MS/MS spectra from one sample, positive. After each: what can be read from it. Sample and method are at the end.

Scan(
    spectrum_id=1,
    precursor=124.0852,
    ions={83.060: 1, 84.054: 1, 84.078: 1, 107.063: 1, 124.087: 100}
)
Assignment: Tentative composition C6H10N3+. RT = 10.3 min

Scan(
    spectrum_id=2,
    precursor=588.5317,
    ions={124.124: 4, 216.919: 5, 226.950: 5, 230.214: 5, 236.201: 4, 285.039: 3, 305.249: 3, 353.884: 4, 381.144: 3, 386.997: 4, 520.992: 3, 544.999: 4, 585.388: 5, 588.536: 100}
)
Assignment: Tentative composition C38H70NO3+. This scan alone may not settle the call. RT = 10.4 min

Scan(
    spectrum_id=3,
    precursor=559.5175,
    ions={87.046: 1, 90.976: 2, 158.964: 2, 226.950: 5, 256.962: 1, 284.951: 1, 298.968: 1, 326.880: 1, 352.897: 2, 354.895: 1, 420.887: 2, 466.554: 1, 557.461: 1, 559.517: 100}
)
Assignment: Reads as inorganic or metal-containing ion. RT = 10.3 min

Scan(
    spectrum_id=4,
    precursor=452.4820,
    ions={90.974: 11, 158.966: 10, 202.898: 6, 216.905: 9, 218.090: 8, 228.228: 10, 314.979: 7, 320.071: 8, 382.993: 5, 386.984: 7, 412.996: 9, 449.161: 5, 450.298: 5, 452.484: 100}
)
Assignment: Tentative composition C30H62NO+. This scan alone may not settle the call. RT = 10.4 min

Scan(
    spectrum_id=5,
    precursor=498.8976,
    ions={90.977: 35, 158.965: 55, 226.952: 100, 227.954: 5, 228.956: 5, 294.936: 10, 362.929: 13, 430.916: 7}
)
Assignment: Reads as inorganic or metal-containing ion. RT = 10.4 min

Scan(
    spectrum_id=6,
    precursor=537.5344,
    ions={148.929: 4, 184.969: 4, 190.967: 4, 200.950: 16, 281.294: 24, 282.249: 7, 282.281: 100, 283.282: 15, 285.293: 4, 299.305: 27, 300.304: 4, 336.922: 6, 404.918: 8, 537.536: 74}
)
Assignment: The ion is C34H69N2O2+. This scan alone may not settle the call. RT = 10.4 min

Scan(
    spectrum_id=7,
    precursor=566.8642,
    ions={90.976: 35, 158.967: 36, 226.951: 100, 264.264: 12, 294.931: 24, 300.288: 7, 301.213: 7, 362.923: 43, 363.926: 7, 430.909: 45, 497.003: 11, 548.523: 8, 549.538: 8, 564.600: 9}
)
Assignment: Reads as inorganic or metal-containing ion. RT = 10.4 min

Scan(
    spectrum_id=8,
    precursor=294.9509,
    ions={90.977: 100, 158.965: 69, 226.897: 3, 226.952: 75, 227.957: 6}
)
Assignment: Reads as inorganic or metal-containing ion. RT = 10.2 min

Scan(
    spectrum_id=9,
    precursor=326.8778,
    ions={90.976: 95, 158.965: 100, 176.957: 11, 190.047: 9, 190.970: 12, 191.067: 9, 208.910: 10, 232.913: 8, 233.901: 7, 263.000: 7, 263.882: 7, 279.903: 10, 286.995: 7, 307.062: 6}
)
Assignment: Reads as inorganic or metal-containing ion. RT = 10.4 min

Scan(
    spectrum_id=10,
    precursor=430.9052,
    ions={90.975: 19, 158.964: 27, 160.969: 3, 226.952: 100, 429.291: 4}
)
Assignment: Reads as inorganic or metal-containing ion. RT = 10.4 min

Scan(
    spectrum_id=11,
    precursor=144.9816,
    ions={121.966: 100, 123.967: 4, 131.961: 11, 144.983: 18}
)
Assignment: Reads as inorganic or metal-containing ion. RT = 10.3 min

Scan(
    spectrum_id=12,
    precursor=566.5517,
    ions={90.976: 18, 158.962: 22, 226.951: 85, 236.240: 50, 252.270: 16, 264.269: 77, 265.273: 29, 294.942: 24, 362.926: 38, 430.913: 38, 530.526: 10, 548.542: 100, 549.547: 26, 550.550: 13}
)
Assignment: The ion is C36H72NO3+. This scan alone may not settle the call. Some main peaks are unassigned, so the spectrum may be mixed. RT = 10.4 min

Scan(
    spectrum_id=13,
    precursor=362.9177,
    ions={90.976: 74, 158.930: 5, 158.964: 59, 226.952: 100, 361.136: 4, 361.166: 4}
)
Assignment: Reads as inorganic or metal-containing ion. RT = 10.3 min

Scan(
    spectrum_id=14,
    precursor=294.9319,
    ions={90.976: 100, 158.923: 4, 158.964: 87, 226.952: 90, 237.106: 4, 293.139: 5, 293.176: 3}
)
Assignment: Reads as inorganic or metal-containing ion. RT = 10.3 min

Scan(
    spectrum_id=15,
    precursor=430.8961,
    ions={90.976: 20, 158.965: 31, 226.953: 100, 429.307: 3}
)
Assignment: Reads as inorganic or metal-containing ion. RT = 10.4 min

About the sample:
Organism or sample type: Homo sapiens
Mass spectrometer: impact
Preparation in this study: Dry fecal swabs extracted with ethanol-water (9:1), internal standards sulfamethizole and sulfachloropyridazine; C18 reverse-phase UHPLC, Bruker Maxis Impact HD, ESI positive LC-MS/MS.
Study design: Fecal metabolomics of healthy rural infants sampled repeatedly over a series of study visits in a legume supplementation study. The design supports comparing metabolite profiles across study days within the same infants.
Method: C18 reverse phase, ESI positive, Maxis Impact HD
Material: feces
Clinical group: healthy
Extract: ethanol-water (9:1)
Time: day 6
Dataset: Malawi Legume Study
